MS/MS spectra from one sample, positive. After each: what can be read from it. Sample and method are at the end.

{"title": 1, "selectedIonMz": 464.2493, "charge": "1+", "mass": [55.019,57.034,61.029,69.034,73.029,79.055,81.034,83.049,85.029,87.044,91.040,93.070,95.085,97.029,107.086,115.039,121.102,127.039,132.065,133.049,133.101,135.117,145.049,150.076,153.127,163.060,171.117,193.050,215.818,223.060,241.070,252.946,259.080,267.158], "h": [2.0,3.9,4.3,8.1,27.8,5.4,1.5,1.4,30.4,2.3,1.4,26.9,1.5,20.4,29.4,18.3,2.1,17.7,1.4,23.9,3.8,100.0,22.0,3.8,2.5,6.1,1.4,1.6,1.8,3.9,3.7,1.5,4.4,2.3], "assignment": ["","","C2H5O2+","C4H5O+","C3H5O2+","C6H7+","","","C4H5O2+","","","C7H9+","","C5H5O2+","C8H11+","C5H7O3+","","C6H7O3+","","C5H9O4+","","C10H15+","C6H9O4+","","","C6H11O5+","","","","","","","C11H15O7+",""]}
Assignment: [M+NH4]+ of C21H34O10; a weak lead is CC1(C)C2C=C(COC3OC(COC4OCC(O)(CO)C4O)C(O)C(O)C3O)CC1C2 or something close to it. Likely class: Prenol lipids. (p = 0.51). Retention 313 s.
Ranked candidates for C21H34O10 [M+NH4]+: CC1(C)C2CC=C(COC3OC(COC4OCC(O)(CO)C4O)C(O)C(O)C3O)C1C2, p=0.07; CC1(C)C2CC=C(COC3OC(COC4OC(CO)C(O)C4O)C(O)C(O)C3O)C1C2, p=0.06; CC1(C)C2C=C(COC3OC(COC4OCC(O)(CO)C4O)C(O)C(O)C3O)CC1C2, p=0.06; CC1(C)C2CC=C(COC3OC(COC4OCC(O)C(O)C4O)C(O)C(O)C3O)C1C2, p=0.05; something else, p=0.76

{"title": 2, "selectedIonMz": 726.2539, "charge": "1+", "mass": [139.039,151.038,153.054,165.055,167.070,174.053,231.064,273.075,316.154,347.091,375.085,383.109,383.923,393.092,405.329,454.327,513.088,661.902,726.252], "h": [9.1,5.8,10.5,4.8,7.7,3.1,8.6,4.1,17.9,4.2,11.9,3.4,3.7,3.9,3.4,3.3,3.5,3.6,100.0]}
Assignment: By mass alone: 153.054 C8H9O3+, 139.039 C7H7O3+. No formula scored well. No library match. Retention 315 s.

{"title": 3, "selectedIonMz": 464.2492, "charge": "1+", "mass": [51.926,57.034,61.029,69.034,73.029,79.055,81.070,85.029,87.044,91.039,91.055,93.070,95.085,97.029,107.086,109.029,115.039,127.039,132.066,133.049,133.101,135.117,145.049,150.076,153.127,163.060,177.126,241.071,248.165,259.081,307.991,450.215], "h": [2.0,6.5,4.1,10.9,26.5,5.8,3.1,57.0,8.9,3.7,4.0,33.9,2.1,36.0,35.9,4.6,39.7,22.9,2.8,34.4,6.9,100.0,33.3,10.2,4.5,7.4,2.7,3.8,2.9,6.0,2.3,2.4], "assignment": ["","C3H5O+","C2H5O2+","C4H5O+","C3H5O2+","C6H7+","","C4H5O2+","C4H7O2+","","C7H7+","C7H9+","","C5H5O2+","C8H11+","C6H5O2+","C5H7O3+","C6H7O3+","","C5H9O4+","C10H13+","C10H15+","C6H9O4+","C5H12NO4+","C10H17O+","C6H11O5+","","","","C11H15O7+","",""]}
Assignment: [M+NH4]+ of C21H34O10; a weak lead is CC1(C)C2C=C(COC3OC(COC4OCC(O)(CO)C4O)C(O)C(O)C3O)CC1C2 or something close to it. Likely class: Prenol lipids. (p = 0.51). Retention 315 s.
Ranked candidates for C21H34O10 [M+NH4]+: CC1(C)C2CC=C(COC3OC(COC4OCC(O)(CO)C4O)C(O)C(O)C3O)C1C2, p=0.07; CC1(C)C2CC=C(COC3OC(COC4OC(CO)C(O)C4O)C(O)C(O)C3O)C1C2, p=0.06; CC1(C)C2C=C(COC3OC(COC4OCC(O)(CO)C4O)C(O)C(O)C3O)CC1C2, p=0.06; CC1(C)C2CC=C(COC3OC(COC4OCC(O)C(O)C4O)C(O)C(O)C3O)C1C2, p=0.05; something else, p=0.76

{"title": 4, "selectedIonMz": 441.1734, "charge": "1+", "mass": [95.049,123.044,151.039,163.038,165.054,181.085,193.049,193.120,199.097,231.045,289.052,297.920,331.116,337.160,355.171,397.130,397.182,441.172], "h": [4.0,3.7,31.7,4.4,43.1,4.0,6.5,3.3,24.8,3.1,4.1,3.0,22.3,2.9,8.4,1.7,55.3,100.0], "assignment": ["C6H7O+","C7H7O2+","C8H7O3+","C9H7O3+","C9H9O3+","C10H13O3+","C10H9O4+","C10H18NaO2+","C10H15O4+","","C9H14NaO9+","","","","C16H28NaO7+ loss of C3H2O3","","C18H30NaO8+ loss of CO2","precursor"]}
Assignment: C19H30NaO10+; most likely C19H30O10 as [M+Na]+. No structure assigned. A better scan would help confirm this. (p = 0.93). Retention 316 s.
Ranked candidates for C19H30O10 [M+Na]+: CC(C)C1=CC(OC2OC(COC(=O)CC(=O)O)C(O)C(O)C2O)C(C)(O)CC1, p=0.15; C=CC(C)(O)CCC=C(C)COC1OC(COC(=O)CC(=O)O)C(O)C(O)C1O (in silico), p=0.04; something else, p=0.81

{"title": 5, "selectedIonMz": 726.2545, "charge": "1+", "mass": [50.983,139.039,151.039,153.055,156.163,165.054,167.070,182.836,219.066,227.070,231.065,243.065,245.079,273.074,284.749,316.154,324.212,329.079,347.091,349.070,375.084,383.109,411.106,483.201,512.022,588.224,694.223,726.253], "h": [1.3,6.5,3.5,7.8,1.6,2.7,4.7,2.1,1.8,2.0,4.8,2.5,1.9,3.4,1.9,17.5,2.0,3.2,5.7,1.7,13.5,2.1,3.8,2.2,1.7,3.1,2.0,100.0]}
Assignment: By mass alone: 167.070 C9H11O3+, 153.055 C8H9O3+, 139.039 C7H7O3+. No formula scored well. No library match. Retention 317 s.

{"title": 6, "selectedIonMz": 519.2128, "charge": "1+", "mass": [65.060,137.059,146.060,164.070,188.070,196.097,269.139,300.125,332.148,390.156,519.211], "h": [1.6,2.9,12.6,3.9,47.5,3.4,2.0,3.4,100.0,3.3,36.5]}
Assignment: Ranked ion formulas (unconfirmed): C29H31N2O7+ (96% of fragment height). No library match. Retention 317 s.

{"title": 7, "selectedIonMz": 464.2491, "charge": "1+", "mass": [57.034,61.029,69.034,73.029,79.055,85.029,87.044,93.070,97.029,104.971,107.086,109.029,115.039,116.102,127.039,132.065,133.050,135.117,145.049,150.076,152.078,163.059,177.921,223.060,231.940,241.069,308.822], "h": [7.2,3.1,10.3,27.8,5.0,34.1,5.0,38.2,27.0,4.1,33.6,4.6,31.9,3.6,20.9,4.2,17.2,100.0,22.4,7.8,3.2,6.5,4.1,4.5,3.7,4.1,4.8], "assignment": ["C3H5O+","","C4H5O+","C3H5O2+","C6H7+","C4H5O2+","C4H7O2+","C7H9+","C5H5O2+","","C8H11+","C6H5O2+","C5H7O3+","","C6H7O3+","","C5H9O4+","C10H15+","C6H9O4+","C5H12NO4+","","C6H11O5+","","C11H11O5+","","",""]}
Assignment: [M+NH4]+ of C21H34O10; a weak lead is CC1(C)C2C=C(COC3OC(COC4OCC(O)(CO)C4O)C(O)C(O)C3O)CC1C2 or something close to it. Likely class: Prenol lipids. (p = 0.51). Retention 318 s.
Ranked candidates for C21H34O10 [M+NH4]+: CC1(C)C2CC=C(COC3OC(COC4OCC(O)(CO)C4O)C(O)C(O)C3O)C1C2, p=0.07; CC1(C)C2CC=C(COC3OC(COC4OC(CO)C(O)C4O)C(O)C(O)C3O)C1C2, p=0.06; CC1(C)C2C=C(COC3OC(COC4OCC(O)(CO)C4O)C(O)C(O)C3O)CC1C2, p=0.06; CC1(C)C2CC=C(COC3OC(COC4OCC(O)C(O)C4O)C(O)C(O)C3O)C1C2, p=0.05; something else, p=0.76

{"title": 8, "selectedIonMz": 464.2494, "mass": [69.034,73.029,85.029,87.045,93.070,97.029,107.085,109.028,113.896,115.039,117.911,127.039,133.050,133.101,135.117,145.049,150.076,153.127,163.060,170.918,184.073,223.060,241.071,259.082,295.103,404.410,409.330], "h": [8.4,35.8,60.5,3.4,21.9,38.9,18.7,5.3,3.9,53.5,3.0,36.2,18.2,7.2,100.0,43.4,9.0,3.8,10.3,3.4,7.9,5.7,6.4,9.4,4.8,3.3,4.3], "assignment": ["C4H5O+","C3H5O2+","C4H5O2+","","C7H9+","C5H5O2+","C8H11+","C6H5O2+","","C5H7O3+","","C6H7O3+","C5H9O4+","C10H13+","C10H15+","C6H9O4+","C5H12NO4+","","C6H11O5+","","","C11H11O5+","C11H13O6+","","C11H19O9+","",""]}
Assignment: [M+NH4]+ of C21H34O10; a weak lead is CC1(C)C2C=C(COC3OC(COC4OCC(O)(CO)C4O)C(O)C(O)C3O)CC1C2 or something close to it. (p = 0.51). Retention 319 s.
Ranked candidates for C21H34O10 [M+NH4]+: CC1(C)C2CC=C(COC3OC(COC4OCC(O)(CO)C4O)C(O)C(O)C3O)C1C2, p=0.07; CC1(C)C2CC=C(COC3OC(COC4OC(CO)C(O)C4O)C(O)C(O)C3O)C1C2, p=0.06; CC1(C)C2C=C(COC3OC(COC4OCC(O)(CO)C4O)C(O)C(O)C3O)CC1C2, p=0.06; CC1(C)C2CC=C(COC3OC(COC4OCC(O)C(O)C4O)C(O)C(O)C3O)C1C2, p=0.05; something else, p=0.76

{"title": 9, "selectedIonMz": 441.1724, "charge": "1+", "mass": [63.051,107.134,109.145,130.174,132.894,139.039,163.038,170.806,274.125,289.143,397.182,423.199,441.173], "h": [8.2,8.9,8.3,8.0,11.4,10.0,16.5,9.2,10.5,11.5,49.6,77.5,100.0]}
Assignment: Composition C19H30NaO10+; not identified further. A better scan would help confirm this. Retention 323 s.

{"title": 10, "selectedIonMz": 480.2388, "charge": "1+", "mass": [81.070,85.029,86.045,88.092,94.012,161.059,163.076,167.070,175.075,193.086,194.094,265.895,327.331,329.139,332.176,346.210,418.060,480.238], "h": [3.8,2.9,2.2,2.4,2.6,10.3,2.8,4.7,5.7,13.8,24.1,3.4,3.1,11.9,3.1,3.1,3.1,100.0], "assignment": ["C6H9+","C4H5O2+","","","CH4NO4+","C10H9O2+","","C9H11O3+","C11H11O2+","C11H13O3+","C11H14O3+•","","","C19H21O5+","C23H24O2+•","","","precursor"]}
Assignment: Ion formula probably C28H34NO6+. (p = 0.51). Retention 325 s.

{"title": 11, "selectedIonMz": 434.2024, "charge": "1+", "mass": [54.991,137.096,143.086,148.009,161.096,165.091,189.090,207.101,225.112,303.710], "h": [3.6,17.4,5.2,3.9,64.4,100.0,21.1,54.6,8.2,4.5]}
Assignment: Ranked ion formulas (unconfirmed): C19H32NO10+ (87% of fragment height). The first would be C19H28O10 as [M+NH4]+. Under C19H32NO10+: main product ions: 225.112 C12H17O4+, 207.101 C12H15O3+, 189.090 C12H13O2+, 165.091 C10H13O2+, 161.096 C11H13O+, 143.086 C11H11+, 137.096 C9H13O+. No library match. Retention 328 s.

{"title": 12, "selectedIonMz": 447.1619, "charge": "1+", "mass": [51.954,113.087,185.042,187.886,285.111,330.997,447.162], "h": [5.3,6.4,58.0,9.9,29.9,8.1,100.0], "assignment": ["","","C6H10NaO5+","","C17H17O4+","","precursor"]}
Assignment: [M+Na]+ of C21H28O9; a weak lead is Ainsliaside B, C=C1C(=O)OC2C=C(C)CCC=C(C(=O)OC3OC(CO)C(O)C(O)C3O)CCC12 or something close to it. (p = 0.51). Retention 331 s.
Ranked candidates for C21H28O9 [M+Na]+: Ainsliaside B, C=C1C(=O)OC2C=C(C)CCC=C(C(=O)OC3OC(CO)C(O)C(O)C3O)CCC12, p=0.51; C=C1C(=O)OC2C=C(C)CCCC(C(=O)OC3OC(CO)C(O)C(O)C3O)=CCC12, p=0.06; C=C1C(=O)OC2CC(C(=O)OC3OC(CO)C(O)C(O)C3O)=CCCC(C)=CCC12, p=0.05; something else, p=0.38

{"title": 13, "selectedIonMz": 454.1127, "charge": "1+", "mass": [71.060,99.006,139.039,232.039,243.052,256.062,257.068,266.043,284.055,300.970,316.080,376.082,404.076,422.086,436.101,454.112], "h": [1.7,2.4,13.3,2.1,2.9,2.8,3.3,2.6,32.3,2.3,5.3,8.8,78.9,42.2,10.3,100.0], "assignment": ["","","C7H7O3+","","","","","","C15H10NO5+","","C16H14NO6+","C21H14NO6+ loss of C2H6O3","C22H14NO7+ loss of CH6O2","C22H16NO8+ loss of CH4O","C23H18NO8+ loss of H2O","precursor"]}
Assignment: C23H20NO9+; most likely C23H19NO9 as [M+H]+. No structure assigned. (p = 0.76). Retention 332 s.
Ranked candidates for C23H19NO9 [M+H]+: COC(=O)C12Oc3cc4c(c(OC)c3C(=O)C1=C(O)CCC2O)-c1ccc(O)c2on(c12)C4 (in silico), p=0.14; something else, p=0.86

{"title": 14, "selectedIonMz": 480.2381, "charge": "1+", "mass": [111.004,115.038,133.049,161.059,163.074,175.075,181.083,193.086,194.094,278.021,286.145,297.111,329.138,480.237], "h": [1.5,1.7,1.7,8.7,1.7,5.7,1.8,16.6,13.8,1.5,1.8,3.7,11.5,100.0], "assignment": ["","C5H7O3+","C5H9O4+","C10H9O2+","C10H11O2+","C11H11O2+","","C11H13O3+","C11H14O3+•","","","C18H17O4+","C19H21O5+","precursor"]}
Assignment: Ion formula probably C28H34NO6+. (p = 0.51). Retention 334 s.

{"title": 15, "selectedIonMz": 454.1134, "mass": [73.029,85.029,97.029,115.039,127.039,133.050,139.039,145.050,163.060,241.070,284.055,376.082,404.076,422.086,436.101,454.113], "h": [5.0,9.2,6.0,4.5,4.5,4.5,5.5,10.4,2.4,2.7,16.5,4.4,39.4,31.3,8.5,100.0], "assignment": ["C3H5O2+","C4H5O2+","C5H5O2+","C5H7O3+","C6H7O3+","C5H9O4+","C7H7O3+","C6H9O4+","C6H11O5+","C11H13O6+","C15H10NO5+","C21H14NO6+ loss of C2H6O3","C22H14NO7+ loss of CH6O2","C22H16NO8+ loss of CH4O","C23H18NO8+ loss of H2O","precursor"]}
Assignment: C23H20NO9+; most likely C23H19NO9 as [M+H]+. No structure assigned. (p = 0.76). Retention 334 s.
Ranked candidates for C23H19NO9 [M+H]+: COC(=O)C12Oc3cc4c(c(OC)c3C(=O)C1=C(O)CCC2O)-c1ccc(O)c2on(c12)C4 (in silico), p=0.14; something else, p=0.86

{"title": 16, "selectedIonMz": 504.2796, "charge": "1+", "mass": [66.932,85.029,93.029,95.086,105.018,127.039,145.049,147.117,184.157,188.070,189.074,203.179,221.190,231.050,258.148,304.742,316.154,317.157,504.275], "h": [5.6,8.3,6.6,16.9,16.0,15.2,8.0,16.1,6.2,22.9,15.8,100.0,14.7,7.8,14.1,7.3,26.7,49.2,26.1], "assignment": ["","C4H5O2+","","C7H11+","C3H5O4+","C6H7O3+","C6H9O4+","C11H15+","","C11H10NO2+","","C15H23+","C15H25O+","C9H11O7+","C16H20NO2+","","","","precursor"]}
Assignment: Ion formula probably C24H42NO10+. (p = 0.69). Retention 335 s.

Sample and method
Species: Neolitsea sericea
Acquired on: Orbitrap Fusion
Material: stem
Setting: botanical garden, adult live plants
Data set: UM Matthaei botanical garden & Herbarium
